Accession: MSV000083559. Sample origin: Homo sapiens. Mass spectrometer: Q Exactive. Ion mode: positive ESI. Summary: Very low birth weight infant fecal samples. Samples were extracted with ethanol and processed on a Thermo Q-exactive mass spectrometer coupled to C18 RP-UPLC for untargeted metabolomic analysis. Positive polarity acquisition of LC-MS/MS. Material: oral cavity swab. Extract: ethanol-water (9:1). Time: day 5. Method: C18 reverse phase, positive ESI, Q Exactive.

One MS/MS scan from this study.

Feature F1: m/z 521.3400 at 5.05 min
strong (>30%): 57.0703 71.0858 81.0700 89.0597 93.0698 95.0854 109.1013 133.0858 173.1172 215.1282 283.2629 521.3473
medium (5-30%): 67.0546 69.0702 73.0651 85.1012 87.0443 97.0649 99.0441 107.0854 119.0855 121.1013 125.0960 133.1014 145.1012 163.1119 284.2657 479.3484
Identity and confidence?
By mass alone: 163.1119 C11H15O+, 145.1012 C11H13+, 119.0855 C9H11+, 109.1013 C8H13+, 107.0854 C8H11+, 99.0441 C5H7O2+, 97.0649 C6H9O+, 95.0854 C7H11+, 93.0698 C7H9+, 89.0597 C4H9O2+, 87.0443 C4H7O2+, 85.1012 C6H13+, 81.0700 C6H9+, 73.0651 C4H9O+, 71.0858 C5H11+, 69.0702 C5H9+, 67.0546 C5H7+, 57.0703 C4H9+. Possible markers: 89.0597 (polyethylene glycol unit). No formula scored well. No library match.
